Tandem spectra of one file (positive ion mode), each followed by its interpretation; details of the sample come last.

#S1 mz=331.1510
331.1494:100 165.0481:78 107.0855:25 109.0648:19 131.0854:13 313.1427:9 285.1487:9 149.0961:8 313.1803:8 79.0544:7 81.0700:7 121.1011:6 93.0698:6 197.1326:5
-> Fragments with one fitting formula: 149.0961 C10H13O+, 131.0854 C10H11+, 121.1011 C9H13+, 109.0648 C7H9O+, 107.0855 C8H11+, 93.0698 C7H9+, 81.0700 C6H9+, 79.0544 C6H7+. RT = 4.6 min

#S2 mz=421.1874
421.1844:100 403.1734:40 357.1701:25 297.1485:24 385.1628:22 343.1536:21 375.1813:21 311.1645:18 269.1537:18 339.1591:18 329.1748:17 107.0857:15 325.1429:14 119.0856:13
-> Likely formula C22H28O8 ([M+H]+, ion C22H29O8+). (p = 0.87). RT = 4.5 min.
Annotated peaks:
  m/z 421.1844 C22H29O8+ (precursor)
  m/z 403.1734 C22H27O7+ (loss of H2O)
  m/z 375.1813 C21H27O6+ (loss of CH2O2)
  m/z 357.1701 C21H25O5+ (loss of CH2O2 + H2O)
  m/z 343.1536 C20H23O5+ (loss of C2H6O3)
  m/z 339.1591 C21H23O4+ (loss of CH6O4)
  m/z 329.1748 C20H25O4+ (loss of C2H4O4)
  m/z 325.1429 C20H21O4+ (loss of C2H8O4)
  m/z 311.1645 C20H23O3+
  m/z 297.1485 C19H21O3+
  m/z 269.1537 C18H21O2+
  m/z 119.0856 C9H11+
  m/z 107.0857 C8H11+

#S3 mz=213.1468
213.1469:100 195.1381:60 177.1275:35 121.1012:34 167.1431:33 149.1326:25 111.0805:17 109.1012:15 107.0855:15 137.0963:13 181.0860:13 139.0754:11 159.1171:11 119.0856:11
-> Ion formula probably C10H22NaO3+. This ion alone may not settle the call. RT = 4.8 min

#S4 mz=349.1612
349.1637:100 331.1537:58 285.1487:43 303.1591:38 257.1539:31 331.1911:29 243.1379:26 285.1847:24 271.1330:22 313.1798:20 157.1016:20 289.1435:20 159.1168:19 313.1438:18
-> Probably not a sample metabolite as such: calcium adduct ion, CaC14H31NO4S+. (p = 0.56). RT = 4.7 min

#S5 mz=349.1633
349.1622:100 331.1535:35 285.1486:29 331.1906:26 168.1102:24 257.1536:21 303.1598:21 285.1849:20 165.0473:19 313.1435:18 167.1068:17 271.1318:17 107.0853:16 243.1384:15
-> Precursor loses H2O to 331.1535, 2 H2O to 313.1435, CH2O2 + H2O to 285.1486. Fragments with one fitting formula: 107.0853 C8H11+. RT = 5.0 min

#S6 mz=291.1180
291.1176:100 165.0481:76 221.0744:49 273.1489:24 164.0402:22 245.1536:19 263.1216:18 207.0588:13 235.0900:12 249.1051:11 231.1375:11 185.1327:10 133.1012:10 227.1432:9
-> Fragments with one fitting formula: 133.1012 C10H13+. RT = 4.8 min

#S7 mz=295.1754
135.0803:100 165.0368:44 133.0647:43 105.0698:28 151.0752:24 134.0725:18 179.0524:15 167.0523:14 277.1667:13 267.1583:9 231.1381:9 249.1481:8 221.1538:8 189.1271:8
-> No annotation. RT = 4.7 min

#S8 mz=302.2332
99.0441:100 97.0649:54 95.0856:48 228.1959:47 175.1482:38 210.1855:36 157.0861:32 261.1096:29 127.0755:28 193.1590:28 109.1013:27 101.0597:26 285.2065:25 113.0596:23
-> Ion formula probably C16H32NO4+. (p = 0.82). RT = 5.0 min.
Annotated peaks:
  m/z 285.2065 C16H29O4+ (loss of NH3)
  m/z 228.1959 C13H26NO2+ (loss of C3H6O2)
  m/z 210.1855 C13H24NO+ (loss of C3H8O3)
  m/z 193.1590 C13H21O+
  m/z 175.1482 C13H19+
  m/z 157.0861 C8H13O3+
  m/z 127.0755 C7H11O2+
  m/z 113.0596 C6H9O2+
  m/z 109.1013 C8H13+
  m/z 101.0597 C5H9O2+
  m/z 99.0441 C5H7O2+
  m/z 97.0649 C6H9O+
  m/z 95.0856 C7H11+

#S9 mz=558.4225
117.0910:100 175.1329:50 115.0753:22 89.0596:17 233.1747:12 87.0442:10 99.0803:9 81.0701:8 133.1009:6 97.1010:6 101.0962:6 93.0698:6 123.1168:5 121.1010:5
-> Tentatively PPG (9), CC(O)COC(C)COC(C)COC(C)COC(C)COC(C)COC(C)COC(C)COC(C)CO (C27H56O10, [M+NH4]+). Class: Organooxygen compounds. (p = 0.63). RT = 5.3 min.
Ranked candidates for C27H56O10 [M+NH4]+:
  PPG (9), CC(O)COC(C)COC(C)COC(C)COC(C)COC(C)COC(C)COC(C)COC(C)CO 0.63
  not listed 0.37
Annotated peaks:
  m/z 233.1747 C12H25O4+
  m/z 175.1329 C9H19O3+
  m/z 133.1009 C10H13+
  m/z 123.1168 C9H15+
  m/z 121.1010 C9H13+
  m/z 117.0910 C6H13O2+
  m/z 115.0753 C6H11O2+
  m/z 101.0962 C6H13O+
  m/z 99.0803 C6H11O+
  m/z 97.1010 C7H13+
  m/z 93.0698 C7H9+
  m/z 89.0596 C4H9O2+
  m/z 87.0442 C4H7O2+
  m/z 81.0701 C6H9+

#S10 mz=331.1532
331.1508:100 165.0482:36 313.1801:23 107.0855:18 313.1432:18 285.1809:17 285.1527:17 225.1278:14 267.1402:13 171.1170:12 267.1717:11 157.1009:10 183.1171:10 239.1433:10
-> Precursor loses H2O to 313.1432. Fragments with one fitting formula: 171.1170 C13H15+, 157.1009 C12H13+, 107.0855 C8H11+. RT = 5.0 min

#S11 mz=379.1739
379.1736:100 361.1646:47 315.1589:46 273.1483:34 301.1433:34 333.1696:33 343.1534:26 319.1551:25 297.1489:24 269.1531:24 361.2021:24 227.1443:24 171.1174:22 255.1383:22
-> Likely formula C20H26O7 ([M+H]+, ion C20H27O7+). (p = 0.85). RT = 4.8 min.
Annotated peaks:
  m/z 379.1736 C20H27O7+ (precursor)
  m/z 361.1646 C20H25O6+ (loss of H2O)
  m/z 343.1534 C20H23O5+ (loss of 2 H2O)
  m/z 333.1696 C19H25O5+ (loss of CH2O2)
  m/z 319.1551 C18H23O5+ (loss of C2H4O2)
  m/z 315.1589 C19H23O4+ (loss of CH2O2 + H2O)
  m/z 301.1433 C18H21O4+ (loss of C2H6O3)
  m/z 297.1489 C19H21O3+ (loss of CH6O4)
  m/z 273.1483 C17H21O3+
  m/z 269.1531 C18H21O2+
  m/z 255.1383 C17H19O2+
  m/z 171.1174 C13H15+

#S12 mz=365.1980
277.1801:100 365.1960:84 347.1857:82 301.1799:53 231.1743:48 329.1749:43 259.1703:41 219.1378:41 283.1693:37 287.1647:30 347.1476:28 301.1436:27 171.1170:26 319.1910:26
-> Ion formula probably C20H29O6+. (p = 0.80). RT = 4.9 min.
Annotated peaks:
  m/z 365.1960 C20H29O6+ (precursor)
  m/z 347.1857 C20H27O5+ (loss of H2O)
  m/z 329.1749 C20H25O4+ (loss of 2 H2O)
  m/z 319.1910 C19H27O4+ (loss of CH2O2)
  m/z 301.1799 C19H25O3+ (loss of CH2O2 + H2O)
  m/z 301.1436 C18H21O4+ (loss of C2H8O2)
  m/z 287.1647 C18H23O3+ (loss of C2H6O3)
  m/z 283.1693 C19H23O2+ (loss of CH6O4)
  m/z 277.1801 C17H25O3+ (loss of C3H4O3)
  m/z 259.1703 C17H23O2+
  m/z 231.1743 C16H23O+
  m/z 219.1378 C14H19O2+
  m/z 171.1170 C13H15+

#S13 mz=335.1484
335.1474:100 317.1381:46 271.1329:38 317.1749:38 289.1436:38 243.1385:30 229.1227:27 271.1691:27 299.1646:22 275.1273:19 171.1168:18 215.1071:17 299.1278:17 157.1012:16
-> Likely formula C18H22O6 ([M+H]+, ion C18H23O6+). (p = 0.73). RT = 4.5 min.
Annotated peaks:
  m/z 335.1474 C18H23O6+ (precursor)
  m/z 317.1381 C18H21O5+ (loss of H2O)
  m/z 299.1278 C18H19O4+ (loss of 2 H2O)
  m/z 289.1436 C17H21O4+ (loss of CH2O2)
  m/z 275.1273 C16H19O4+ (loss of C2H4O2)
  m/z 271.1329 C17H19O3+ (loss of CH2O2 + H2O)
  m/z 243.1385 C16H19O2+ (loss of C2H4O4)
  m/z 229.1227 C15H17O2+
  m/z 215.1071 C14H15O2+
  m/z 171.1168 C13H15+
  m/z 157.1012 C12H13+

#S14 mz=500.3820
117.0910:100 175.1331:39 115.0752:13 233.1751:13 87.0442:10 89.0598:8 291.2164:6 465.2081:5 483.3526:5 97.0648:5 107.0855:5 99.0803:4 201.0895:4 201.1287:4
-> Likely PPG (8), CC(O)COC(C)COC(C)COC(C)COC(C)COC(C)COC(C)COC(C)CO (C24H50O9, [M+NH4]+). Class: Organooxygen compounds. (p = 0.73). RT = 5.0 min.
Ranked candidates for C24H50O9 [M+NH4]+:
  PPG (8), CC(O)COC(C)COC(C)COC(C)COC(C)COC(C)COC(C)COC(C)CO 0.73
  OCCCOCCCOCCCOCCCOCCCOCCCOCCCOCCCO 0.05
  CC(O)COC(C)COC(C)COC(C)COCC(C)OCC(C)OCC(C)OCC(C)O 0.04
  not listed 0.18
Annotated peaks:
  m/z 483.3526 C24H51O9+ (loss of NH3)
  m/z 233.1751 C12H25O4+
  m/z 175.1331 C9H19O3+
  m/z 117.0910 C6H13O2+
  m/z 115.0752 C6H11O2+
  m/z 107.0855 C8H11+
  m/z 97.0648 C6H9O+
  m/z 89.0598 C4H9O2+ from *COC(C)CO
  m/z 87.0442 C4H7O2+

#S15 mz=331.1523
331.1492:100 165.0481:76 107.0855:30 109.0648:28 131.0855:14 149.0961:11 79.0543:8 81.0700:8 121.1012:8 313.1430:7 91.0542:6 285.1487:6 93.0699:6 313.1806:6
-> Fragments with one fitting formula: 149.0961 C10H13O+, 131.0855 C10H11+, 121.1012 C9H13+, 109.0648 C7H9O+, 107.0855 C8H11+, 93.0699 C7H9+, 91.0542 C7H7+, 81.0700 C6H9+, 79.0543 C6H7+. RT = 4.5 min

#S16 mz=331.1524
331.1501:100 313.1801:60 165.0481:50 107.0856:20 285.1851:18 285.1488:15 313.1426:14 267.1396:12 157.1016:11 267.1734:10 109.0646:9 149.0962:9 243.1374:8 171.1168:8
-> Precursor loses H2O to 313.1426. Fragments with one fitting formula: 171.1168 C13H15+, 157.1016 C12H13+, 149.0962 C10H13O+, 109.0646 C7H9O+, 107.0856 C8H11+. RT = 4.8 min

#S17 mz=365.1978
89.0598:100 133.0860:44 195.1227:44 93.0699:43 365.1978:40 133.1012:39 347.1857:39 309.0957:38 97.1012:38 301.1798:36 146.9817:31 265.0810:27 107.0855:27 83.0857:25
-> Fragments with one fitting formula: 133.1012 C10H13+, 133.0860 C6H13O3+, 107.0855 C8H11+, 97.1012 C7H13+, 93.0699 C7H9+, 89.0598 C4H9O2+, 83.0857 C6H11+. RT = 5.2 min

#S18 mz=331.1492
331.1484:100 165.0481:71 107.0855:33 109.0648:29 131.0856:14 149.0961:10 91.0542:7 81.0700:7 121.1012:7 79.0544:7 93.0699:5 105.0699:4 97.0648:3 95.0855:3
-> Ion formula probably C18H23N2O2S+. (p = 0.65). RT = 4.5 min.
Annotated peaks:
  m/z 331.1484 C18H23N2O2S+ (precursor)
  m/z 165.0481 C8H9N2S+
  m/z 149.0961 C10H13O+
  m/z 131.0856 C10H11+
  m/z 121.1012 C9H13+
  m/z 109.0648 C7H9O+
  m/z 107.0855 C8H11+
  m/z 105.0699 C8H9+
  m/z 97.0648 C6H9O+
  m/z 95.0855 C7H11+
  m/z 93.0699 C7H9+
  m/z 91.0542 C7H7+
  m/z 81.0700 C6H9+
  m/z 79.0544 C6H7+

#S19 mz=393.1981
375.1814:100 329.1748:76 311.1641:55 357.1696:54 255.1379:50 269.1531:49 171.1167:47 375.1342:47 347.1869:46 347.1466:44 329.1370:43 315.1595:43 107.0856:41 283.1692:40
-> Probably not a sample metabolite as such: calcium adduct ion, CaC17H36NO4Cl+. (p = 0.60). RT = 4.5 min

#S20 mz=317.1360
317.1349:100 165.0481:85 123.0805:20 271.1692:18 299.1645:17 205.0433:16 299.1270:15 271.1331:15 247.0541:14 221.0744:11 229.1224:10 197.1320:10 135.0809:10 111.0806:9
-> Ion formula probably C16H22NaO5+. RT = 4.4 min

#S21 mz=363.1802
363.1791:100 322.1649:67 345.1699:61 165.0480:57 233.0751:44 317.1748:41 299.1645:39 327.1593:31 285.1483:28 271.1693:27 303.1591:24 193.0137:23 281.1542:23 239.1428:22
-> Likely formula C20H26O6 ([M+H]+, ion C20H27O6+). (p = 0.87). RT = 5.0 min.
Annotated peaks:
  m/z 363.1791 C20H27O6+ (precursor)
  m/z 345.1699 C20H25O5+ (loss of H2O)
  m/z 327.1593 C20H23O4+ (loss of 2 H2O)
  m/z 317.1748 C19H25O4+ (loss of CH2O2)
  m/z 303.1591 C18H23O4+ (loss of C2H4O2)
  m/z 299.1645 C19H23O3+ (loss of CH2O2 + H2O)
  m/z 285.1483 C18H21O3+ (loss of C2H6O3)
  m/z 281.1542 C19H21O2+ (loss of CH6O4)
  m/z 271.1693 C18H23O2+ (loss of C2H4O4)
  m/z 239.1428 C17H19O+
  m/z 193.0137 C9H5O5+

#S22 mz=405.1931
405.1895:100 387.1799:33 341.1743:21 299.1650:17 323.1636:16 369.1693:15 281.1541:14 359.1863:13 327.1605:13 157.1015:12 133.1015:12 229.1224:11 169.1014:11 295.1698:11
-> Likely formula C22H28O7 ([M+H]+, ion C22H29O7+). (p = 0.85). RT = 4.9 min.
Annotated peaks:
  m/z 405.1895 C22H29O7+ (precursor)
  m/z 387.1799 C22H27O6+ (loss of H2O)
  m/z 369.1693 C22H25O5+ (loss of 2 H2O)
  m/z 359.1863 C21H27O5+ (loss of CH2O2)
  m/z 341.1743 C21H25O4+ (loss of CH2O2 + H2O)
  m/z 327.1605 C20H23O4+ (loss of C2H6O3)
  m/z 323.1636 C21H23O3+ (loss of CH6O4)
  m/z 299.1650 C19H23O3+
  m/z 295.1698 C20H23O2+
  m/z 281.1541 C19H21O2+
  m/z 229.1224 C15H17O2+
  m/z 169.1014 C13H13+
  m/z 157.1015 C12H13+
  m/z 133.1015 C10H13+

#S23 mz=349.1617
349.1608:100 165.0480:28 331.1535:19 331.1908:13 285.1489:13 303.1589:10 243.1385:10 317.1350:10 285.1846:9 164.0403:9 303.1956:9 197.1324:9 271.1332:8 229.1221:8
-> Precursor loses CH4O to 317.1350. RT = 5.1 min

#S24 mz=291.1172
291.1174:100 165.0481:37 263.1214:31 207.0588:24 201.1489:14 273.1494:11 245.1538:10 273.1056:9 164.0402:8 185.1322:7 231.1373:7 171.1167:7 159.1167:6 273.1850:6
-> Likely formula C15H18N2O2S ([M+H]+, ion C15H19N2O2S+). A better scan would help confirm this. (p = 0.79). RT = 5.1 min.
Annotated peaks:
  m/z 291.1174 C15H19N2O2S+ (precursor)
  m/z 273.1056 C15H17N2OS+ (loss of H2O)
  m/z 263.1214 C14H19N2OS+ (loss of CO)
  m/z 231.1373 C15H19O2+ (loss of N2S)
  m/z 207.0588 C10H11N2OS+ (loss of C5H8O)
  m/z 185.1322 C14H17+
  m/z 171.1167 C13H15+
  m/z 165.0481 C8H9N2S+
  m/z 164.0402 C8H8N2S+•
  m/z 159.1167 C12H15+

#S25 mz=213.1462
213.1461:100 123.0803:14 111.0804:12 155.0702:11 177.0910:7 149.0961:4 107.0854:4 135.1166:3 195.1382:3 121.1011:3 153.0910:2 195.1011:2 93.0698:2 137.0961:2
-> Ion formula C10H22NaO3+; adduct and structure open. This ion alone may not settle the call. RT = 4.6 min

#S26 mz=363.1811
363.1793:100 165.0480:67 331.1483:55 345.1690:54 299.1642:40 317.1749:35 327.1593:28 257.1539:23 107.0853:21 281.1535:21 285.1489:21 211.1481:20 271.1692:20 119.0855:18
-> Likely formula C20H26O6 ([M+H]+, ion C20H27O6+). (p = 0.74). RT = 4.8 min.
Annotated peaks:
  m/z 363.1793 C20H27O6+ (precursor)
  m/z 345.1690 C20H25O5+ (loss of H2O)
  m/z 327.1593 C20H23O4+ (loss of 2 H2O)
  m/z 317.1749 C19H25O4+ (loss of CH2O2)
  m/z 299.1642 C19H23O3+ (loss of CH2O2 + H2O)
  m/z 285.1489 C18H21O3+ (loss of C2H6O3)
  m/z 281.1535 C19H21O2+ (loss of CH6O4)
  m/z 271.1692 C18H23O2+ (loss of C2H4O4)
  m/z 257.1539 C17H21O2+
  m/z 211.1481 C16H19+
  m/z 119.0855 C9H11+
  m/z 107.0853 C8H11+

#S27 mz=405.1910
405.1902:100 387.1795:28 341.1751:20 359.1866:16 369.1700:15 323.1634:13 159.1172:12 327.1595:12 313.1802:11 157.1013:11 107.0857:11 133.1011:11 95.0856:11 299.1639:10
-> Likely formula C22H28O7 ([M+H]+, ion C22H29O7+). (p = 0.82). RT = 4.8 min.
Annotated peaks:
  m/z 405.1902 C22H29O7+ (precursor)
  m/z 387.1795 C22H27O6+ (loss of H2O)
  m/z 369.1700 C22H25O5+ (loss of 2 H2O)
  m/z 359.1866 C21H27O5+ (loss of CH2O2)
  m/z 341.1751 C21H25O4+ (loss of CH2O2 + H2O)
  m/z 327.1595 C20H23O4+ (loss of C2H6O3)
  m/z 323.1634 C21H23O3+ (loss of CH6O4)
  m/z 313.1802 C20H25O3+ (loss of C2H4O4)
  m/z 299.1639 C19H23O3+
  m/z 159.1172 C12H15+
  m/z 157.1013 C12H13+
  m/z 133.1011 C10H13+
  m/z 107.0857 C8H11+
  m/z 95.0856 C7H11+

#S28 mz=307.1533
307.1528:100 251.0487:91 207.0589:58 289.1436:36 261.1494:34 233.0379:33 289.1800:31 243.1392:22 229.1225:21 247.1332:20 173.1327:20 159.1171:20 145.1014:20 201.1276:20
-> Likely formula C17H22O5 ([M+H]+, ion C17H23O5+). (p = 0.76). RT = 5.0 min.
Annotated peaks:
  m/z 307.1528 C17H23O5+ (precursor)
  m/z 289.1436 C17H21O4+ (loss of H2O)
  m/z 261.1494 C16H21O3+ (loss of CH2O2)
  m/z 247.1332 C15H19O3+ (loss of C2H4O2)
  m/z 229.1225 C15H17O2+ (loss of C2H6O3)
  m/z 201.1276 C14H17O+
  m/z 173.1327 C13H17+
  m/z 159.1171 C12H15+
  m/z 145.1014 C11H13+

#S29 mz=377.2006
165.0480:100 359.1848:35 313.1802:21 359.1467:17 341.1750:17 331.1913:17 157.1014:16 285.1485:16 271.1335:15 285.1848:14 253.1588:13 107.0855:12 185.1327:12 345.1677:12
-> Fragments with one fitting formula: 157.1014 C12H13+, 107.0855 C8H11+. RT = 5.1 min

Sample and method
Source given for the study: environmental samples
MS platform: Q Exactive
Preparation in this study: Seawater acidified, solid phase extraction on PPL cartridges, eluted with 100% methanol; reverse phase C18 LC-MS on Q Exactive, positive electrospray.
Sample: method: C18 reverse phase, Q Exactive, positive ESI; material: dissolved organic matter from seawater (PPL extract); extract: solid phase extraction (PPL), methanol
Project: Lab ETNP 2017 and 2018
